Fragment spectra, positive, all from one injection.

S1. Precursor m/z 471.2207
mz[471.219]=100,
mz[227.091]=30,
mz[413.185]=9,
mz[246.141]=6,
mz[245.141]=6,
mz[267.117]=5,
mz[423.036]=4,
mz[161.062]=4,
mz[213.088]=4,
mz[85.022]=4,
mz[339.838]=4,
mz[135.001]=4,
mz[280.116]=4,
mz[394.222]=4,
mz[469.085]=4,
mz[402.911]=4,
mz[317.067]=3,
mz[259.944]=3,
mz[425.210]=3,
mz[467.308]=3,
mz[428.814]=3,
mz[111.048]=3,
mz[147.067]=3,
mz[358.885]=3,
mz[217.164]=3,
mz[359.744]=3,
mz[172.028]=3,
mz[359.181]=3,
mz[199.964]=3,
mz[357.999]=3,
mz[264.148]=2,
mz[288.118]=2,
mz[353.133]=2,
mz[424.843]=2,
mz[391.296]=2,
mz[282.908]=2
Tentative composition C21H36NaO10+. A better scan would help confirm this. Elutes at 4.2 min.

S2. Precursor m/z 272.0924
mz[272.092]=100 precursor,
mz[257.067]=91,
mz[214.049]=23 C12H8NO3+ (C3H6O lost),
mz[242.047]=14,
mz[150.065]=10,
mz[207.200]=8,
mz[251.077]=8,
mz[105.032]=7 C7H5O+,
mz[252.201]=7,
mz[139.107]=6,
mz[148.086]=5,
mz[154.088]=5,
mz[228.060]=5,
mz[255.920]=5,
mz[164.172]=5,
mz[254.239]=5,
mz[177.091]=5,
mz[258.073]=5,
mz[149.055]=4,
mz[168.041]=4,
mz[169.050]=4 C8H9O4+,
mz[187.124]=4,
mz[140.052]=4,
mz[158.926]=4,
mz[121.102]=4,
mz[255.120]=4,
mz[268.952]=4,
mz[256.058]=3,
mz[204.958]=3,
mz[243.038]=3
Likely formula C15H13NO4 ([M+H]+, ion C15H14NO4+). Elutes at 4.4 min.

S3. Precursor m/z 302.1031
mz[302.102]=100 precursor,
mz[287.080]=33,
mz[241.075]=24,
mz[226.058]=13,
mz[269.073]=7,
mz[213.057]=5,
mz[259.083]=5,
mz[286.072]=5 C15H12NO5+ (CH4 lost),
mz[244.064]=5,
mz[227.060]=4,
mz[269.181]=4,
mz[170.062]=4,
mz[258.079]=3,
mz[239.061]=3,
mz[242.075]=3,
mz[270.079]=3,
mz[115.077]=3,
mz[173.934]=3,
mz[212.075]=3,
mz[214.084]=3 C13H12NO2+ (C3H4O3 lost),
mz[226.119]=3,
mz[288.118]=3,
mz[211.057]=3,
mz[226.970]=3,
mz[265.044]=3,
mz[272.053]=3 C14H10NO5+ (C2H6 lost),
mz[189.054]=3 C11H9O3+,
mz[216.949]=3,
mz[242.051]=3,
mz[257.069]=2,
mz[274.090]=2,
mz[285.243]=2,
mz[85.061]=2,
mz[238.943]=2,
mz[154.909]=2,
mz[243.029]=2 C13H7O5+ (C3H9N lost)
Tentative composition C16H16NO5+. Elutes at 4.4 min.
Ranked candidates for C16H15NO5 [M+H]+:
  Citrusinine I, COc1cc(O)c2c(=O)c3cccc(O)c3n(C)c2c1OC: 0.24
  Citpressine I, COc1cc(O)c2c(=O)c3ccc(O)c(OC)c3n(C)c2c1: 0.07
  grandisine I, COc1cc(O)c2c(=O)c3ccc(OC)c(O)c3n(C)c2c1: 0.05
  something else: 0.64

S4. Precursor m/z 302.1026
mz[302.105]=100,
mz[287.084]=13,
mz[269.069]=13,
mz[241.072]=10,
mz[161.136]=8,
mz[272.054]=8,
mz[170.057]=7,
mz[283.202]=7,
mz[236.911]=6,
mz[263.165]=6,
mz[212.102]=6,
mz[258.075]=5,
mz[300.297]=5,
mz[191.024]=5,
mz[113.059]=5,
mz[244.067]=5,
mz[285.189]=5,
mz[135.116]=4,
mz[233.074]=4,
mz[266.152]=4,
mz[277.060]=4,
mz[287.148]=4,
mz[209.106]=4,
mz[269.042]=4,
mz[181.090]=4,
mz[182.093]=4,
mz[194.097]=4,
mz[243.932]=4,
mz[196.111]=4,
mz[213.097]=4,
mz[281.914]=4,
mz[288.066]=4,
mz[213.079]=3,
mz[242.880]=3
Tentative composition C16H16NO5+. Elutes at 4.4 min.

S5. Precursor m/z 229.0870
mz[229.086]=100 precursor,
mz[175.038]=27 C10H7O3+ (C4H6 lost),
mz[187.039]=19 C11H7O3+ (C3H6 lost),
mz[147.045]=15 C9H7O2+ (C5H6O lost),
mz[176.043]=8,
mz[186.957]=4,
mz[136.956]=4,
mz[181.935]=4,
mz[204.963]=4,
mz[187.078]=3,
mz[168.097]=3,
mz[201.089]=3,
mz[155.084]=3 C12H11+ (C2H2O3 lost),
mz[222.947]=3,
mz[164.965]=3,
mz[173.066]=3,
mz[214.069]=3,
mz[163.938]=2,
mz[169.066]=2 C12H9O+ (C2H4O2 lost),
mz[184.088]=2,
mz[213.051]=2,
mz[214.095]=2,
mz[131.050]=2 C9H7O+ (C5H6O2 lost),
mz[188.039]=2,
mz[201.055]=2 C12H9O3+ (C2H4 lost),
mz[119.954]=2,
mz[200.953]=2
Likely formula C14H12O3 ([M+H]+, ion C14H13O3+). Likely class: Coumarins and derivatives. Elutes at 4.4 min.
Ranked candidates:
  2-prop-1-en-2-yl-2,3-dihydrofuro[2,3-g]chromen-6-one, C=C(C)C1Cc2cc3oc(=O)ccc3cc2O1 as [M+H]+: 0.04
  Marmesin, CC(C)(O)C1Cc2cc3ccc(=O)oc3cc2O1 as [M+H-H2O]+: 0.03
  angenomalin, C=C(C)C1Cc2c(ccc3ccc(=O)oc23)O1 as [M+H]+: 0.03
  something else: 0.90

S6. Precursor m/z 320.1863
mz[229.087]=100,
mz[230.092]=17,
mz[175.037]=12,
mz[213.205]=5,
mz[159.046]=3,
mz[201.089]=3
Tentative composition C18H26NO4+. A better scan would help confirm this. Much of the strong signal is not assigned to this ion. Elutes at 4.5 min.

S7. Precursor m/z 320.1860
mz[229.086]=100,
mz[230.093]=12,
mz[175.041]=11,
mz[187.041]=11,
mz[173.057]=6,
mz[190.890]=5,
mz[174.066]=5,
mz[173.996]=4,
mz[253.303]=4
Tentative composition C18H26NO4+. A better scan would help confirm this. Much of the strong signal is not assigned to this ion. Elutes at 4.5 min.

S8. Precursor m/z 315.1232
mz[149.061]=100 C9H9O2+,
mz[150.062]=22,
mz[219.027]=11 C11H7O5+ (C7H12 lost),
mz[250.962]=11,
mz[313.151]=9,
mz[315.126]=9 precursor,
mz[274.909]=9,
mz[189.055]=8 C11H9O3+,
mz[215.087]=8,
mz[273.084]=8,
mz[105.041]=7,
mz[163.020]=7,
mz[173.113]=7,
mz[205.015]=7,
mz[210.922]=7,
mz[250.882]=5,
mz[255.109]=4
Tentatively Diethylene glycol dibenzoate, O=C(OCCOCCOC(=O)c1ccccc1)c1ccccc1 (C18H18O5, [M+H]+). A better scan would help confirm this. Elutes at 4.5 min.
Ranked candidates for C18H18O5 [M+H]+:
  Diethylene glycol dibenzoate, O=C(OCCOCCOC(=O)c1ccccc1)c1ccccc1: 0.53
  3,9,10-trimethoxypterocarpan, COc1ccc2c(c1)OCC1c3ccc(OC)c(OC)c3OC21: 0.03
  something else: 0.44

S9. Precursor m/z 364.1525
mz[243.100]=100,
mz[244.099]=15 C14H14NO3+,
mz[243.049]=11,
mz[364.153]=10 precursor,
mz[284.269]=7,
mz[196.901]=7,
mz[356.924]=7,
mz[236.964]=7,
mz[259.863]=6,
mz[99.044]=6 C5H7O2+,
mz[317.040]=5
Tentative composition C20H23NNaO4+. A better scan would help confirm this. Elutes at 4.5 min.

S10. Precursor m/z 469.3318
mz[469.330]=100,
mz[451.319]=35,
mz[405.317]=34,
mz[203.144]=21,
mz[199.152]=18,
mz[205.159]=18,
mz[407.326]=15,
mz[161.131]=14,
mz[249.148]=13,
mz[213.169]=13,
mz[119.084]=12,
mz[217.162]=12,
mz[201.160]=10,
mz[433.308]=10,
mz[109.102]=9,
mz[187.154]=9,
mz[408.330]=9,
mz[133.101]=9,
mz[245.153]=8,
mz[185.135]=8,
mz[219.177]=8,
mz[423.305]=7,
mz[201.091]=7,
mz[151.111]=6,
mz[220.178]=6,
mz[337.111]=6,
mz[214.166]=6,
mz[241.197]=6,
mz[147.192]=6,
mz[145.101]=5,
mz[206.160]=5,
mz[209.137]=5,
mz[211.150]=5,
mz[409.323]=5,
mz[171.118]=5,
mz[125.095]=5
The ion is C30H45O4+. Elutes at 4.6 min.

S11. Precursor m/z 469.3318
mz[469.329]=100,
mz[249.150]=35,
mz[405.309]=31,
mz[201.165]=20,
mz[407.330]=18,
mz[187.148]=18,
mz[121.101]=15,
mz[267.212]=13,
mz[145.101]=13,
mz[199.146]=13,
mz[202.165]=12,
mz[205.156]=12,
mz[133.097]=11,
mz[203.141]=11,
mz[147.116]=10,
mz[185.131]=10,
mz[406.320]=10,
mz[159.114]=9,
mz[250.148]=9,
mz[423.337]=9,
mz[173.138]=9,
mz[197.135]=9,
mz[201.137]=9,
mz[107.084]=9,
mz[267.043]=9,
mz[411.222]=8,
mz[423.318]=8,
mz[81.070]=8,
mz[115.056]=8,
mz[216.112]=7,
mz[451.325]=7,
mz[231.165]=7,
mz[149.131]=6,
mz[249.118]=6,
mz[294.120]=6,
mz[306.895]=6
The ion is C30H45O4+. Elutes at 4.6 min.

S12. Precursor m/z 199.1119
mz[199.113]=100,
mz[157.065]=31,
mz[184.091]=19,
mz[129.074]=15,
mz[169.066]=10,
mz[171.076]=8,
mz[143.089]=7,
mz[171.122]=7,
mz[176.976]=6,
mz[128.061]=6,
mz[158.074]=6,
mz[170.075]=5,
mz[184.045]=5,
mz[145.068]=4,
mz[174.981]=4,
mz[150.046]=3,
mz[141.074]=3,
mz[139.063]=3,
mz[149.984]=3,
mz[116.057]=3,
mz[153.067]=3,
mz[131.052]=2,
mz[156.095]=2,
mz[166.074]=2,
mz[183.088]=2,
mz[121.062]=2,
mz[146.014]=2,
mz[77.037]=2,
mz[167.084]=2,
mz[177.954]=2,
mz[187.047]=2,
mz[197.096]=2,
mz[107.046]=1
The ion is C14H15O+. A better scan would help confirm this. Elutes at 4.6 min.

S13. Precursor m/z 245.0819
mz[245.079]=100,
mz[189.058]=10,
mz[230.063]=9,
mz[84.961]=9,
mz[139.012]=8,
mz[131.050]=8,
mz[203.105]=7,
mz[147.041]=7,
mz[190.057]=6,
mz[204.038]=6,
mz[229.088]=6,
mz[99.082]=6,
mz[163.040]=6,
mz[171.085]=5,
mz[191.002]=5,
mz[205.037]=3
Tentative composition C14H13O4+. A better scan would help confirm this. Elutes at 4.6 min.

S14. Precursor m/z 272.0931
mz[272.091]=100 precursor,
mz[257.069]=40,
mz[242.045]=17 C13H8NO4+ (C2H6 lost),
mz[214.048]=9 C12H8NO3+ (C3H6O lost),
mz[144.084]=6,
mz[243.044]=6,
mz[270.195]=5,
mz[211.065]=5,
mz[158.926]=5,
mz[234.885]=5,
mz[84.962]=5,
mz[135.006]=5,
mz[128.051]=4,
mz[160.080]=4,
mz[189.008]=4,
mz[262.104]=4,
mz[169.055]=4,
mz[189.047]=4,
mz[256.060]=4 C14H10NO4+ (CH4 lost),
mz[229.050]=4 C13H9O4+ (C2H5N lost),
mz[249.088]=4,
mz[227.129]=3,
mz[226.120]=3,
mz[258.072]=3
Likely formula C15H13NO4 ([M+H]+, ion C15H14NO4+). A better scan would help confirm this. Elutes at 4.7 min.

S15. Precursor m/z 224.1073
mz[105.034]=100 C7H5O+,
mz[224.107]=80 precursor,
mz[106.038]=9,
mz[209.142]=4,
mz[179.069]=4,
mz[107.970]=3
The ion is C15H14NO+. A better scan would help confirm this. Elutes at 4.7 min.

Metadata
Sample origin: Citrus sinensis
MS platform: maXis 4G
Preparation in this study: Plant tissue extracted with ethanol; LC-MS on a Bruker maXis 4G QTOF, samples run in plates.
Strain: Ruby Red
Hlb disease rating: 4
Health: Sick
Genotype: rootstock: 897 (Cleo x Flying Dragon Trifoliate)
Material: Roots
Data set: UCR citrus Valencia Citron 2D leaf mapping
